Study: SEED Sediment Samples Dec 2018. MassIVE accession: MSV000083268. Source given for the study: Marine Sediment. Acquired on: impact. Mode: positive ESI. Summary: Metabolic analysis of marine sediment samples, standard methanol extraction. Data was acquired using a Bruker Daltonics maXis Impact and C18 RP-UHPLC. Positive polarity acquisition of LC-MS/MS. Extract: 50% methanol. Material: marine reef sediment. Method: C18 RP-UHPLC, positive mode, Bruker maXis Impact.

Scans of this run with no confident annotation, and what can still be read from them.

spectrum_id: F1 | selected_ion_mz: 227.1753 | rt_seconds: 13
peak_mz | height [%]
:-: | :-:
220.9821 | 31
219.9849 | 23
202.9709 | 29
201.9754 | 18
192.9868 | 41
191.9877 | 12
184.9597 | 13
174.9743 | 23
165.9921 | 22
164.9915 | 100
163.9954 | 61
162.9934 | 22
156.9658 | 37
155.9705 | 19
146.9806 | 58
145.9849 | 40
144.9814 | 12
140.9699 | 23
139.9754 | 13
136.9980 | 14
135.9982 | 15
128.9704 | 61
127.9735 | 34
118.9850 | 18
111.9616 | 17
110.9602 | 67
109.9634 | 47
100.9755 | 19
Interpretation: Composition C12H23N2O2+; not identified further. This scan alone may not settle the call. Some main peaks are unassigned, so the spectrum may be mixed.

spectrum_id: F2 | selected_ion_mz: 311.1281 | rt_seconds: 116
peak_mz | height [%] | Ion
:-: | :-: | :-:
311.1278 | 17 | precursor
302.1455 | 10 | 
301.1437 | 59 | 
284.1373 | 12 | 
283.1328 | 74 | C18H19O3+ loss of CO
281.1160 | 5 | C18H17O3+ loss of CH2O
267.1271 | 5 | 
266.1254 | 13 | 
265.1210 | 100 | C18H17O2+ loss of CH2O2
263.1058 | 4 | 
249.1581 | 28 | 
247.1110 | 9 | C18H15O+ loss of CH2O2 + H2O
217.0856 | 7 | C13H13O3+ loss of C6H6O
215.0710 | 4 | C13H11O3+ loss of C6H8O
199.0735 | 8 | 
197.0581 | 5 | 
181.0704 | 5 | 
179.0469 | 6 | 
166.0173 | 6 | 
148.0081 | 7 | 
84.9605 | 5 | 
Interpretation: Best ion formula, uncertain: C19H19O4+.

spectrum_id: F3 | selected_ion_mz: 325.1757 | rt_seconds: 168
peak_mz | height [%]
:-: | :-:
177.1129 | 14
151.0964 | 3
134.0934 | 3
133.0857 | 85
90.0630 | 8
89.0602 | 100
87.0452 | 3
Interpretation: Low-mass fragments fit 133.0857 C6H13O3+, 89.0602 C4H9O2+. Possible markers: 133.0857 (polyethylene glycol unit), 89.0602 (polyethylene glycol unit). No formula scored well. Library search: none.

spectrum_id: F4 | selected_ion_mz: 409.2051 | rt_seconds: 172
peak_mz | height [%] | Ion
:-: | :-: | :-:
409.2043 | 96 | precursor
393.1959 | 5 | 
392.1970 | 20 | 
391.1938 | 100 | C23H27N4S+ loss of H2O
365.1462 | 7 | 
277.0938 | 4 | 
233.0776 | 3 | 
Interpretation: Best ion formula, uncertain: C23H29N4OS+. This scan alone may not settle the call.

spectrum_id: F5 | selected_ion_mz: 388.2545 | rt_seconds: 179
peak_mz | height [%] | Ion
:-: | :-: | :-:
372.2303 | 2 | 
371.2276 | 11 | C16H35O9+ loss of NH3
327.2009 | 3 | 
283.1749 | 4 | 
221.1379 | 3 | 
205.0904 | 28 | 
183.0782 | 4 | 
178.1160 | 2 | 
177.1119 | 30 | C8H17O4+ from *CCOCCOCCOCCO
134.0889 | 6 | 
133.0859 | 100 | C6H13O3+ from *CCOCCOCCO
90.0634 | 4 | 
89.0603 | 95 | C4H9O2+ from *CCOCCO
87.0445 | 3 | 
Interpretation: Likely Octaethylene glycol, OCCOCCOCCOCCOCCOCCOCCOCCO (C16H34O9, [M+NH4]+).
Possible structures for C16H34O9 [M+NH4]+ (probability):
- Octaethylene glycol, OCCOCCOCCOCCOCCOCCOCCOCCO, p=0.86
- not listed, p=0.14

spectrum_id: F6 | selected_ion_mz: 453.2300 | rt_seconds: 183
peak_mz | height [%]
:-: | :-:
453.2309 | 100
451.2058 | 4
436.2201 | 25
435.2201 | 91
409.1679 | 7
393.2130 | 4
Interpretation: Tentative formulas, best first: C27H34ClN2O2+ 0.53. If right, neutral C27H33ClN2O2, [M+H]+. Under C27H34ClN2O2+: assigned ions: 435.2201 C27H32ClN2O+, 409.1679 C24H26ClN2O2+. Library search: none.

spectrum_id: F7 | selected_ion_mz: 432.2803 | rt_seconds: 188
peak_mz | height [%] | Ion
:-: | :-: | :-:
416.2549 | 2 | 
415.2515 | 10 | 
371.2257 | 3 | 
327.2007 | 2 | 
227.1033 | 29 | 
221.1379 | 5 | C10H21O5+ from *CCOCCOCCOCCOCCO
205.0903 | 5 | 
178.1144 | 3 | 
177.1119 | 31 | C8H17O4+ from *CCOCCOCCOCCO
134.0891 | 6 | 
133.0858 | 100 | C6H13O3+ from *CCOCCOCCO
131.0701 | 2 | 
90.0638 | 4 | 
89.0603 | 81 | C4H9O2+ from *CCOCCO
87.0449 | 4 | 
Interpretation: Likely Nonaethylene glycol, OCCOCCOCCOCCOCCOCCOCCOCCOCCO (C18H38O10, [M+NH4]+).
Possible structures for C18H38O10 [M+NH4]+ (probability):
- Nonaethylene glycol, OCCOCCOCCOCCOCCOCCOCCOCCOCCO, p=0.86
- not listed, p=0.14

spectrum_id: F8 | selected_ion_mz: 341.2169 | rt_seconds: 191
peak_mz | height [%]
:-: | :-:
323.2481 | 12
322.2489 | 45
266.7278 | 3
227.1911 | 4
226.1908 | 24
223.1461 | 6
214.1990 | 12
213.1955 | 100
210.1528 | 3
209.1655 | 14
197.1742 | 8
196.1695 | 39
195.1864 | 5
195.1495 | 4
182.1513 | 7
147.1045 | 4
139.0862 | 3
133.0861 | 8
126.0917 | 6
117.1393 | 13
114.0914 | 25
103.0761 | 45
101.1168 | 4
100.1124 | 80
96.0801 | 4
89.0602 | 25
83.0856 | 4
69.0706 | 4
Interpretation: Best ion formula, uncertain: C15H33O8+. Some main peaks are unassigned, so the spectrum may be mixed.

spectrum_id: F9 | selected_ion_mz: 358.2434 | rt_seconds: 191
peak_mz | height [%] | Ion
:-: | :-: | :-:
341.2199 | 6 | 
340.2582 | 10 | 
322.2437 | 6 | 
297.1886 | 6 | 
213.1950 | 7 | 
210.1507 | 5 | 
182.1536 | 22 | C11H20NO+
177.1132 | 10 | 
158.9279 | 4 | 
148.1046 | 4 | 
147.1001 | 19 | 
134.0864 | 4 | 
133.0864 | 54 | C6H13O3+
131.0684 | 3 | 
130.0640 | 44 | 
128.0697 | 6 | 
111.0436 | 5 | C6H7O2+
104.0798 | 4 | 
103.0756 | 100 | C5H11O2+
101.1165 | 3 | 
100.1134 | 10 | 
100.0765 | 4 | 
90.0637 | 4 | 
89.0596 | 60 | C4H9O2+
87.0445 | 7 | C4H7O2+
59.0531 | 6 | 
Interpretation: Best ion formula, uncertain: C15H36NO8+. This scan alone may not settle the call.

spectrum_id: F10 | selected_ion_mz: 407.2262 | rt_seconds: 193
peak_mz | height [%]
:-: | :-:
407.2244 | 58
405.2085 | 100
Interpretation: Best ion formula, uncertain: C17H36NaO9+. This ion alone may not settle the call.

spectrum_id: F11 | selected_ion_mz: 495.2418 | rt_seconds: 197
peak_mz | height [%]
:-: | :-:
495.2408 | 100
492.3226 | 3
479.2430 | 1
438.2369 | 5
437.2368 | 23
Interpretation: Best ion formula, uncertain: C20H40NaO12+.

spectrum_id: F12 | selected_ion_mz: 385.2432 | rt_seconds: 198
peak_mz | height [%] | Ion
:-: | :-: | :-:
177.1133 | 8 | 
147.1009 | 12 | C7H15O3+
134.0864 | 3 | 
133.0858 | 49 | C6H13O3+
117.0900 | 4 | 
104.0782 | 3 | 
103.0759 | 100 | C5H11O2+
90.0624 | 5 | 
89.0607 | 48 | 
87.0447 | 3 | 
59.0520 | 5 | 
Interpretation: Tentatively COCCOCCOCCOCCOCCOCCOCCOCCO (C17H36O9, [M+H]+). Class: Organooxygen compounds.
Possible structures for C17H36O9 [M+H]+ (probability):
- COCCOCCOCCOCCOCCOCCOCCOCCO, p=0.67
- not listed, p=0.33

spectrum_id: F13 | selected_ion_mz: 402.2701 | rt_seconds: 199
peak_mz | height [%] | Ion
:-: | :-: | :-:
386.2491 | 3 | 
385.2457 | 4 | 
209.1390 | 2 | 
177.1117 | 16 | C8H17O4+
175.0947 | 2 | 
148.1060 | 2 | 
147.1017 | 42 | C7H15O3+ from *CCOCCOCCOC
135.0962 | 2 | 
134.0872 | 3 | 
133.0859 | 56 | C6H13O3+
117.0926 | 4 | 
104.0786 | 8 | 
103.0760 | 100 | C5H11O2+ from *CCOCCOC
90.0641 | 4 | 
89.0603 | 72 | C4H9O2+
87.0446 | 9 | C4H7O2+
59.0531 | 2 | 
Interpretation: Likely COCCOCCOCCOCCOCCOCCOCCOCCO (C17H36O9, [M+NH4]+). Class: Organooxygen compounds.
Possible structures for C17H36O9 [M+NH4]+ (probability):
- COCCOCCOCCOCCOCCOCCOCCOCCO, p=0.77
- not listed, p=0.23

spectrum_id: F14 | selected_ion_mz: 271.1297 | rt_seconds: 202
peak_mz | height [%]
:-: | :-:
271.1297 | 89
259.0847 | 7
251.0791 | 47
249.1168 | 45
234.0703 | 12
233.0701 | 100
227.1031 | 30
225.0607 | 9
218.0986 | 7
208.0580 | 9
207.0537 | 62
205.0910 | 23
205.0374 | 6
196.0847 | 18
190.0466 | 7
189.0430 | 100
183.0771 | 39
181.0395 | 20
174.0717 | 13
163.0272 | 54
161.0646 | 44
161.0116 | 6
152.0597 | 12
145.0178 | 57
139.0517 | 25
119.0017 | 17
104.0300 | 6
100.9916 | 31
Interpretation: Probably not a sample metabolite as such: calcium adduct ion, CaC9H24N2O3Na+.

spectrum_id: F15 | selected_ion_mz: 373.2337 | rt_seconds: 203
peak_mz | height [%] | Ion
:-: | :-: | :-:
355.9550 | 7 | 
355.2214 | 6 | C18H31N2O5+ loss of H2O
337.2097 | 7 | 
327.2286 | 5 | C17H31N2O4+ loss of CH2O2
245.1871 | 11 | 
228.1589 | 17 | C12H22NO3+ from *CCCCCCNC(=O)CCCCC(=O)O
227.1753 | 4 | 
211.1537 | 6 | 
210.1480 | 100 | C12H20NO2+
204.9668 | 4 | 
183.1559 | 6 | 
182.1541 | 80 | C11H20NO+
140.0710 | 9 | C7H10NO2+
128.0690 | 14 | 
112.0760 | 6 | C6H10NO+
111.0436 | 10 | C6H7O2+
100.1121 | 19 | C6H14N+
Interpretation: Likely O=C(O)CCCCC(=O)NCCCCCCNC(=O)CCCCC(=O)O (C18H32N2O6, [M+H]+).
Possible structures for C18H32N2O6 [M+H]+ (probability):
- O=C(O)CCCCC(=O)NCCCCCCNC(=O)CCCCC(=O)O, p=0.78
- not listed, p=0.22

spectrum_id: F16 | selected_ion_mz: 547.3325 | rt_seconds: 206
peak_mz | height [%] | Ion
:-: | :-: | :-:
221.1376 | 3 | 
178.1151 | 2 | 
177.1117 | 27 | C8H17O4+ from *CCOCCOCCOCCO
175.0965 | 3 | 
134.0891 | 7 | 
133.0858 | 100 | C6H13O3+ from *CCOCCOCCO
131.0704 | 4 | C6H11O3+
90.0640 | 5 | 
89.0603 | 85 | C4H9O2+ from *CCOCCO
87.0446 | 8 | C4H7O2+
Interpretation: Likely dodecaethylene glycol, OCCOCCOCCOCCOCCOCCOCCOCCOCCOCCOCCOCCO (C24H50O13, [M+H]+). Class: Organooxygen compounds.
Possible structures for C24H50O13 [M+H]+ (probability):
- dodecaethylene glycol, OCCOCCOCCOCCOCCOCCOCCOCCOCCOCCOCCOCCO, p=0.83
- not listed, p=0.17

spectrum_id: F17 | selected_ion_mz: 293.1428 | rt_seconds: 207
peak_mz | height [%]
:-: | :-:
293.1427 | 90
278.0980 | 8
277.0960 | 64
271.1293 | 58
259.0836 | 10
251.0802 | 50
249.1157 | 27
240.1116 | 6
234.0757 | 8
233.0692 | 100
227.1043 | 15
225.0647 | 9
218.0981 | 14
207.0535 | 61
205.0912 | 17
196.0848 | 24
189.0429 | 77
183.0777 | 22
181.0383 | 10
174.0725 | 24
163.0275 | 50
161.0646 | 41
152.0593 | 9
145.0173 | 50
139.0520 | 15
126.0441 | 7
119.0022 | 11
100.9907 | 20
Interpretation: Probably not a sample metabolite as such: calcium adduct ion, CaC15H25O3+.

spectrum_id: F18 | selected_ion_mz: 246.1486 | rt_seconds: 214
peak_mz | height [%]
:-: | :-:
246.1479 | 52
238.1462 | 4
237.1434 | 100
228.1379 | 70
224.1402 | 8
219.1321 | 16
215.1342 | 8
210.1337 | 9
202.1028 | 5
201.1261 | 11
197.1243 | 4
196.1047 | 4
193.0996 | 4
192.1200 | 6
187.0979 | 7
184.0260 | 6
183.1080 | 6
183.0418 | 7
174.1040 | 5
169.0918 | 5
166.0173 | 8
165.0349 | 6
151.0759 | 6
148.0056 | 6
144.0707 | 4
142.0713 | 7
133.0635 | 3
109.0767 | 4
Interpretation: Mass differences fit H2O to 228.1379, CH3NO to 201.1261. No formula scored well. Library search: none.

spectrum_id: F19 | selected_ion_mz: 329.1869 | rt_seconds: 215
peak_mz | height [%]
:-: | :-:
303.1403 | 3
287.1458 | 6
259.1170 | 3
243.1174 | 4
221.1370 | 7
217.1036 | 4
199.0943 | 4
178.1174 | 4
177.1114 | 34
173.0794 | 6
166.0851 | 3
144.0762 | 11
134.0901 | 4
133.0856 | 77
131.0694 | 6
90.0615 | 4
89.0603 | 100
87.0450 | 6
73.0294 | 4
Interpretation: Low-mass fragments fit 133.0856 C6H13O3+. Possible markers: 133.0856 (polyethylene glycol unit). No formula scored well. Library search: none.
